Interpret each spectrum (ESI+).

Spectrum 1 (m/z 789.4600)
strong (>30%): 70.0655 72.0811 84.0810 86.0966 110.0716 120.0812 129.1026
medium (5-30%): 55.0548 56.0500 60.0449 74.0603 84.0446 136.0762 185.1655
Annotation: By mass alone: 136.0762 C8H10NO+, 129.1026 C6H13N2O+, 120.0812 C8H10N+, 110.0716 C5H8N3+, 86.0966 C5H12N+, 84.0810 C5H10N+, 84.0446 C4H6NO+, 74.0603 C3H8NO+, 72.0811 C4H10N+, 70.0655 C4H8N+, 60.0449 C2H6NO+, 56.0500 C3H6N+, 55.0548 C4H7+. RT 4.3 min.

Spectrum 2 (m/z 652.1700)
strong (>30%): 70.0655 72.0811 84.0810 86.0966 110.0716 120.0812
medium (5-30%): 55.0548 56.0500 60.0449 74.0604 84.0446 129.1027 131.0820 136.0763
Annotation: By mass alone: 136.0763 C8H10NO+, 131.0820 C5H11N2O2+, 129.1027 C6H13N2O+, 120.0812 C8H10N+, 110.0716 C5H8N3+, 86.0966 C5H12N+, 84.0810 C5H10N+, 84.0446 C4H6NO+, 74.0604 C3H8NO+, 72.0811 C4H10N+, 70.0655 C4H8N+, 60.0449 C2H6NO+, 56.0500 C3H6N+, 55.0548 C4H7+. RT 4.4 min.

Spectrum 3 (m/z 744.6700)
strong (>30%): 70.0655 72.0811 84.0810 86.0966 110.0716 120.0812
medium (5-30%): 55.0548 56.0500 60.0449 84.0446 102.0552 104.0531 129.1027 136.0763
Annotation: By mass alone: 136.0763 C8H10NO+, 129.1027 C6H13N2O+, 120.0812 C8H10N+, 110.0716 C5H8N3+, 102.0552 C4H8NO2+, 86.0966 C5H12N+, 84.0810 C5H10N+, 84.0446 C4H6NO+, 72.0811 C4H10N+, 70.0655 C4H8N+, 60.0449 C2H6NO+, 56.0500 C3H6N+, 55.0548 C4H7+. RT 4.4 min.

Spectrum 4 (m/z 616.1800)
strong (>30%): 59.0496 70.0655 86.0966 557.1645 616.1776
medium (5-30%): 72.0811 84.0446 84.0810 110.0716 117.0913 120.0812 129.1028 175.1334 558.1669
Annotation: By mass alone: 129.1028 C6H13N2O+, 120.0812 C8H10N+, 117.0913 C6H13O2+, 110.0716 C5H8N3+, 86.0966 C5H12N+, 84.0810 C5H10N+, 84.0446 C4H6NO+, 72.0811 C4H10N+, 70.0655 C4H8N+, 59.0496 C3H7O+. RT 4.4 min.

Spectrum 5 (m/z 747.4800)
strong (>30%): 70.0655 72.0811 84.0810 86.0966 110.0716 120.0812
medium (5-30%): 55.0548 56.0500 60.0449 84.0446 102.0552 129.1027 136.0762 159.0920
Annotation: By mass alone: 159.0920 C10H11N2+, 136.0762 C8H10NO+, 129.1027 C6H13N2O+, 120.0812 C8H10N+, 110.0716 C5H8N3+, 102.0552 C4H8NO2+, 86.0966 C5H12N+, 84.0810 C5H10N+, 84.0446 C4H6NO+, 72.0811 C4H10N+, 70.0655 C4H8N+, 60.0449 C2H6NO+, 56.0500 C3H6N+, 55.0548 C4H7+. RT 4.4 min.

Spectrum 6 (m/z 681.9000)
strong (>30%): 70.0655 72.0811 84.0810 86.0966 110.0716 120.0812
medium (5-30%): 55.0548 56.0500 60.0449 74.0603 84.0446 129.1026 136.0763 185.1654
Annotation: By mass alone: 136.0763 C8H10NO+, 129.1026 C6H13N2O+, 120.0812 C8H10N+, 110.0716 C5H8N3+, 86.0966 C5H12N+, 84.0810 C5H10N+, 84.0446 C4H6NO+, 74.0603 C3H8NO+, 72.0811 C4H10N+, 70.0655 C4H8N+, 60.0449 C2H6NO+, 56.0500 C3H6N+, 55.0548 C4H7+. RT 4.5 min.

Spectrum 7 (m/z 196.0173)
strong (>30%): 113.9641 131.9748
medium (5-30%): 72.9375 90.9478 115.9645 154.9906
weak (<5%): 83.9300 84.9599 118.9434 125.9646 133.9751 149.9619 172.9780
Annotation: Likely inorganic or metal-containing ion. (p = 0.80). RT 4.6 min.

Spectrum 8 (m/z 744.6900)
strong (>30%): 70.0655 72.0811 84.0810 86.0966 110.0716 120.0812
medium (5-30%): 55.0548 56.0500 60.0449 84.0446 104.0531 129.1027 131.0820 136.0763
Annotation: By mass alone: 136.0763 C8H10NO+, 131.0820 C5H11N2O2+, 129.1027 C6H13N2O+, 120.0812 C8H10N+, 110.0716 C5H8N3+, 86.0966 C5H12N+, 84.0810 C5H10N+, 84.0446 C4H6NO+, 72.0811 C4H10N+, 70.0655 C4H8N+, 60.0449 C2H6NO+, 56.0500 C3H6N+, 55.0548 C4H7+. RT 4.7 min.

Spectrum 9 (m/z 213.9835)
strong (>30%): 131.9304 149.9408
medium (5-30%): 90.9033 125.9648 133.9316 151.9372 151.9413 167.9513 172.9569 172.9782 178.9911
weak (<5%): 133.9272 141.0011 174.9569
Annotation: Likely inorganic or metal-containing ion. (p = 0.80). RT 4.8 min.

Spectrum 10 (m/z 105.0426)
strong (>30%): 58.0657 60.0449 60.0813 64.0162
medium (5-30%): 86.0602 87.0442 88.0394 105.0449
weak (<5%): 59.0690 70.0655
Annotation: Ion formula C4H6N2Na+; adduct and structure open. Another ion of the same compound would help confirm this. RT 4.9 min.

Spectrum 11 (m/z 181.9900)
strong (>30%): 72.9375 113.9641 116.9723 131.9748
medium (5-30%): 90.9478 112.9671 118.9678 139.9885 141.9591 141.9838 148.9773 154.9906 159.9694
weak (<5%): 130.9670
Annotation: Likely inorganic or metal-containing ion. (p = 0.80). RT 4.9 min.

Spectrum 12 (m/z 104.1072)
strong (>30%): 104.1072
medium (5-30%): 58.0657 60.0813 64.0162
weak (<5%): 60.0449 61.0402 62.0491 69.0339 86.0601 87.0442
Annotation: Tentatively Choline, C[N+](C)(C)CCO or a related isomer (C5H14NO, [M]+). Class: Organonitrogen compounds. (p = 0.67). RT 5.0 min.
Peak assignments: m/z 58.0657 C3H8N+ (C2H6O lost) | m/z 60.0449 C2H6NO+ (C3H8 lost) | m/z 60.0813 C3H10N+ (C2H4O lost) | m/z 104.1072 precursor
Possible structures for C5H14NO [M]+ (probability): Choline, C[N+](C)(C)CCO (47%) | none of these (53%)

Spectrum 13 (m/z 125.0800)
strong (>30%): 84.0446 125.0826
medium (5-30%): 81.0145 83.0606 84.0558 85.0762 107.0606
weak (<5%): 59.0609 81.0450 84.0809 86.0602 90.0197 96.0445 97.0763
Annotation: Best ion formula, uncertain: C5H9N4+. RT 5.0 min.

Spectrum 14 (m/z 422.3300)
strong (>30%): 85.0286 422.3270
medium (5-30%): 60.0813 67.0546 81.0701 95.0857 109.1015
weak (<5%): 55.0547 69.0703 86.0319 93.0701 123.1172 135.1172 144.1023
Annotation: By mass alone: 109.1015 C8H13+, 95.0857 C7H11+, 85.0286 C4H5O2+, 81.0701 C6H9+, 67.0546 C5H7+, 60.0813 C3H10N+. Formula candidates: C22H48NO4S+, score 0.20. RT 5.0 min.

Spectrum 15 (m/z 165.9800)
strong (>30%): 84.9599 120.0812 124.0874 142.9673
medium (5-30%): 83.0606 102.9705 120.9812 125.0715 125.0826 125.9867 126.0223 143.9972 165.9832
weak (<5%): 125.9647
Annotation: Likely inorganic or metal-containing ion. (p = 0.80). RT 5.0 min.

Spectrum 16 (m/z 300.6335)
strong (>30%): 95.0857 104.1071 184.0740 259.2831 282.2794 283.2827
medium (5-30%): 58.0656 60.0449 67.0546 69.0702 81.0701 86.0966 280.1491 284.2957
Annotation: By mass alone: 95.0857 C7H11+, 86.0966 C5H12N+, 81.0701 C6H9+, 69.0702 C5H9+, 67.0546 C5H7+, 60.0449 C2H6NO+, 58.0656 C3H8N+. RT 5.1 min.

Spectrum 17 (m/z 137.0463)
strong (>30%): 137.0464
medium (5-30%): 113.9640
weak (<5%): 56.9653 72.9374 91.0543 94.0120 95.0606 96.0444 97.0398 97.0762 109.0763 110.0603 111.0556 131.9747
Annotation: Best ion formula, uncertain: C5H5N4O+. A better scan would help confirm this. RT 5.1 min.

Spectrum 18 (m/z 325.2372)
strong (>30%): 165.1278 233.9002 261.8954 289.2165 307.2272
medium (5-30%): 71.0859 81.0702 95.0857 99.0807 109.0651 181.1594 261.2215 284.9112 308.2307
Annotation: Ion C19H33O4+, likely [M+H]+ of C19H32O4; structure open. (p = 0.89). RT 5.1 min.
Peak assignments: m/z 71.0859 C5H11+ | m/z 81.0702 C6H9+ | m/z 95.0857 C7H11+ | m/z 99.0807 C6H11O+ | m/z 109.0651 C7H9O+ | m/z 165.1278 C11H17O+ | m/z 181.1594 C12H21O+ | m/z 261.2215 C18H29O+ (CH2O2 + H2O lost) | m/z 289.2165 C19H29O2+ (2 H2O lost) | m/z 307.2272 C19H31O3+ (H2O lost)

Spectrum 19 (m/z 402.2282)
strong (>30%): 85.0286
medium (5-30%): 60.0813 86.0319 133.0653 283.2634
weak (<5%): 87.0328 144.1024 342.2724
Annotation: Best ion formula, uncertain: C23H32NO5+. (p = 0.66). RT 5.2 min.
Peak assignments: m/z 60.0813 C3H10N+ | m/z 85.0286 C4H5O2+ | m/z 133.0653 C9H9O+

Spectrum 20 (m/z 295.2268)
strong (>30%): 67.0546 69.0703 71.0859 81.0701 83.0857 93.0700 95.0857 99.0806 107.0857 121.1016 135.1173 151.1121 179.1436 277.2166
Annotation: A weak lead: FA 18:3;O, C18H30O3, [M+H]+. (p = 0.54). RT 5.2 min.
Peak assignments: m/z 67.0546 C5H7+ | m/z 69.0703 C5H9+ | m/z 71.0859 C5H11+ | m/z 81.0701 C6H9+ | m/z 83.0857 C6H11+ | m/z 93.0700 C7H9+ | m/z 95.0857 C7H11+ | m/z 99.0806 C6H11O+ | m/z 107.0857 C8H11+ | m/z 121.1016 C9H13+ | m/z 135.1173 C10H15+ | m/z 151.1121 C10H15O+ | m/z 179.1436 C12H19O+ | m/z 277.2166 C18H29O2+ (H2O lost)

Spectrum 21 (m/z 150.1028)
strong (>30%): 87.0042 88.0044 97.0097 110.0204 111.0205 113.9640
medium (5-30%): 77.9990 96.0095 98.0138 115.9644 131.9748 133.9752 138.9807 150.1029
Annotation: Best ion formula, uncertain: C8H12N3+. This spectrum alone may not be enough to confirm it. Much of the strong signal is not assigned to this ion. RT 5.3 min.

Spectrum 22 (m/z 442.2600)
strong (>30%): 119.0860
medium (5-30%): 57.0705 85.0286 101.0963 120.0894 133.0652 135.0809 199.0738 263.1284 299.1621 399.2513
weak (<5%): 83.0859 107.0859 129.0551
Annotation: By mass alone: 135.0809 C9H11O+, 119.0860 C9H11+, 101.0963 C6H13O+, 85.0286 C4H5O2+, 57.0705 C4H9+. RT 5.3 min.

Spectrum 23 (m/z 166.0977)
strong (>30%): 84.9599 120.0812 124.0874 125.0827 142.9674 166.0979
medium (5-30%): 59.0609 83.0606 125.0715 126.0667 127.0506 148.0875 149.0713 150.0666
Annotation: Ion formula C8H12N3O+; adduct and structure open. RT 5.3 min.

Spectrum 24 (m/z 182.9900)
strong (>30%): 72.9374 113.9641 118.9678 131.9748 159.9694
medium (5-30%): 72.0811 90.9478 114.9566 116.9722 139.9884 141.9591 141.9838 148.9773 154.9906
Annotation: Likely inorganic or metal-containing ion. (p = 0.80). RT 5.3 min.

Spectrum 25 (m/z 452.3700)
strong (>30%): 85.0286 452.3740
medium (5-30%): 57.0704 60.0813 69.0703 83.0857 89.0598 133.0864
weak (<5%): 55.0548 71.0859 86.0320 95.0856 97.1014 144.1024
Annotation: By mass alone: 133.0864 C6H13O3+, 89.0598 C4H9O2+, 85.0286 C4H5O2+, 83.0857 C6H11+, 69.0703 C5H9+, 60.0813 C3H10N+, 57.0704 C4H9+. RT 5.3 min.

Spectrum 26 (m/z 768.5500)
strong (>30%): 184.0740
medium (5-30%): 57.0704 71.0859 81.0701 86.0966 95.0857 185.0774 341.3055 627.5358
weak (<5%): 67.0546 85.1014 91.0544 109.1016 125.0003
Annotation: By mass alone: 95.0857 C7H11+, 86.0966 C5H12N+, 81.0701 C6H9+, 71.0859 C5H11+, 57.0704 C4H9+. RT 5.4 min.

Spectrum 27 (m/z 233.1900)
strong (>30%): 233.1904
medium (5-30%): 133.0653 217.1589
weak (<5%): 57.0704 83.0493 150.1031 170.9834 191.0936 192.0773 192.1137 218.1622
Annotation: Ion C16H25O+, likely [M+H]+ of C16H24O; structure open. (p = 0.89). RT 5.4 min.
Peak assignments: m/z 57.0704 C4H9+ | m/z 83.0493 C5H7O+ | m/z 133.0653 C9H9O+ | m/z 217.1589 C15H21O+ (CH4 lost) | m/z 233.1904 precursor
Possible structures for C16H24O [M+H]+ (probability): p-Octylacetophenone, CCCCCCCCc1ccc(C(C)=O)cc1 (48%) | none of these (52%)

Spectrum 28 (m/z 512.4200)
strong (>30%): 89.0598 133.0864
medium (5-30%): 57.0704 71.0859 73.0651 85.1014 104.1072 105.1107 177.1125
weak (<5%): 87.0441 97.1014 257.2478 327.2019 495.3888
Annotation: By mass alone: 133.0864 C6H13O3+, 104.1072 C5H14NO+, 89.0598 C4H9O2+, 85.1014 C6H13+, 73.0651 C4H9O+, 71.0859 C5H11+, 57.0704 C4H9+. RT 5.5 min.

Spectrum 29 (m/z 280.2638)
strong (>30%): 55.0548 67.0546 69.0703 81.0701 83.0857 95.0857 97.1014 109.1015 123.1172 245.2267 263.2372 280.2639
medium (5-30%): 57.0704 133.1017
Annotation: A weak lead: FA 18:2 amide, C18H33NO, [M+H]+. (p = 0.66). RT 5.5 min.
Peak assignments: m/z 55.0548 C4H7+ | m/z 57.0704 C4H9+ | m/z 67.0546 C5H7+ | m/z 69.0703 C5H9+ | m/z 81.0701 C6H9+ | m/z 83.0857 C6H11+ | m/z 95.0857 C7H11+ | m/z 97.1014 C7H13+ | m/z 109.1015 C8H13+ | m/z 123.1172 C9H15+ | m/z 133.1017 C10H13+ | m/z 245.2267 C18H29+ (H2O + NH3 lost) | m/z 263.2372 C18H31O+ (NH3 lost) | m/z 280.2639 precursor

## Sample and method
Organism: Mus musculus
MS platform: Q Exactive
Study design: Mice were raised for 10 weeks under normal oxygen or intermittent hypoxia.
Material: pulmonary artery
Study: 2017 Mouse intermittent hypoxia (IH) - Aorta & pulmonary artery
